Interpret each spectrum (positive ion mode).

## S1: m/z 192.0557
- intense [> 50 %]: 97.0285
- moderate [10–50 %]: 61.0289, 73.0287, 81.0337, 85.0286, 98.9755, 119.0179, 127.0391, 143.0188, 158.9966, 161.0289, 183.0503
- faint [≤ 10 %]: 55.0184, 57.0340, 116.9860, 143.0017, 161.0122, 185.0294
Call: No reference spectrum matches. No formula scored well. By mass alone: 73.0287 C3H5O2+, 61.0289 C2H5O2+. RT 0.3 min.

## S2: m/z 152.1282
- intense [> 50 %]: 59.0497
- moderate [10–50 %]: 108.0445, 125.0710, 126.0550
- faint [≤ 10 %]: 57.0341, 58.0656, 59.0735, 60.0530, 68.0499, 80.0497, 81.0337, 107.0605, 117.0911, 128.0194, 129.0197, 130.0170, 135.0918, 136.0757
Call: Ion C6H18NO3+, likely [M+NH4]+ of C6H14O3; structure open. Likely class: Organooxygen compounds. RT 0.6 min.
Structure candidates for C6H14O3 [M+NH4]+, most likely first: 12% poly(propylene glycol) macromolecule, CC(O)COC(C)CO; 7% 1,1'-oxydi-2-propanol, CC(O)COCC(C)O; 81% other
Peaks: 59.0497 C3H7O+ (C3H11NO2 lost); 117.0911 C6H13O2+ (H2O + NH3 lost)

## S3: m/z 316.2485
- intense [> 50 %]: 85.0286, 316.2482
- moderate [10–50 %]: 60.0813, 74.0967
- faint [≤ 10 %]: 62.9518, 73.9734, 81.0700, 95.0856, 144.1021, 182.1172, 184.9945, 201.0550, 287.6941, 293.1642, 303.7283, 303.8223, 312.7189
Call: The ion is C17H34NO4+. Likely class: Fatty Acyls. This scan alone may not settle the call. RT 3.9 min.
Peaks: 60.0813 C3H10N+; 74.0967 C4H12N+; 81.0700 C6H9+; 85.0286 C4H5O2+; 95.0856 C7H11+; 144.1021 C7H14NO2+ (C10H20O2 lost); 316.2482 precursor

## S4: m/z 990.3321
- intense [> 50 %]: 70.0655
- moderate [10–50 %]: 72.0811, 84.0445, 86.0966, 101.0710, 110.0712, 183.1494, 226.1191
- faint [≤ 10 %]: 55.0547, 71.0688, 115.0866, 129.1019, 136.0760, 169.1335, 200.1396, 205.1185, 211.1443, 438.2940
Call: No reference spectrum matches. No formula scored well. By mass alone: 115.0866 C5H11N2O+, 110.0712 C5H8N3+, 101.0710 C4H9N2O+, 86.0966 C5H12N+, 84.0445 C4H6NO+, 72.0811 C4H10N+, 70.0655 C4H8N+. Commonly read as 86.0966 (leucine or isoleucine immonium), 84.0445 (glutamate or glutamine fragment), 70.0655 (proline immonium), though other structures fit. RT 4.1 min.

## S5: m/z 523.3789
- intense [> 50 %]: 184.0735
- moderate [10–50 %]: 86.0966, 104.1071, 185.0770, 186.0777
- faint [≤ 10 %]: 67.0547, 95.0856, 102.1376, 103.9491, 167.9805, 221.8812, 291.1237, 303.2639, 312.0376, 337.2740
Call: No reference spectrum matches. No formula scored well. By mass alone: 104.1071 C5H14NO+, 95.0856 C7H11+, 86.0966 C5H12N+, 67.0547 C5H7+. RT 4.9 min.

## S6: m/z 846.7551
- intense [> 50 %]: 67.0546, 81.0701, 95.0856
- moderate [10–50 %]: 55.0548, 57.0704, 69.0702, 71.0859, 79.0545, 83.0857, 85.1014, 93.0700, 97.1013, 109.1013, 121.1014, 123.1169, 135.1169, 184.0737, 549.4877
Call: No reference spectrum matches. No formula scored well. By mass alone: 135.1169 C10H15+, 123.1169 C9H15+, 121.1014 C9H13+, 109.1013 C8H13+, 97.1013 C7H13+, 95.0856 C7H11+, 93.0700 C7H9+, 85.1014 C6H13+, 83.0857 C6H11+, 81.0701 C6H9+, 79.0545 C6H7+, 71.0859 C5H11+, 69.0702 C5H9+, 67.0546 C5H7+. RT 6.8 min.

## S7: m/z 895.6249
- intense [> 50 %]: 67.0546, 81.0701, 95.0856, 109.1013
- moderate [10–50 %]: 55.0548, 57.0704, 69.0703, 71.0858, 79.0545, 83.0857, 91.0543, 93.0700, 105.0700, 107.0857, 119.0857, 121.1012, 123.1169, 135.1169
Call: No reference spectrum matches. No formula scored well. By mass alone: 135.1169 C10H15+, 123.1169 C9H15+, 121.1012 C9H13+, 119.0857 C9H11+, 109.1013 C8H13+, 107.0857 C8H11+, 105.0700 C8H9+, 95.0856 C7H11+, 93.0700 C7H9+, 91.0543 C7H7+, 83.0857 C6H11+, 81.0701 C6H9+, 79.0545 C6H7+, 71.0858 C5H11+, 69.0703 C5H9+, 67.0546 C5H7+, 57.0704 C4H9+. Commonly read as 91.0543 (benzyl or tropylium), though other structures fit. RT 7.5 min.

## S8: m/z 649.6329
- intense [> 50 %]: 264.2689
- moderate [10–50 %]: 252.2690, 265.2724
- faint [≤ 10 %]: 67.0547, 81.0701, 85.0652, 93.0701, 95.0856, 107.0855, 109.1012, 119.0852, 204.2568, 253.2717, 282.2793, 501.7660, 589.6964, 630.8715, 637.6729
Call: Tentatively the lipid Cer 42:2;O2 (C42H81NO3, [M+H]+). The selected precursor is its M+1 isotope peak. RT 7.7 min.

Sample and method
Organism or sample type: Homo sapiens
Acquired on: Q Exactive
Study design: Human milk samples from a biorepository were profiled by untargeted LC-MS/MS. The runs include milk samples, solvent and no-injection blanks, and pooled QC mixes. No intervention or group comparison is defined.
Material: human milk
Tags: Human milk, Breastmilk
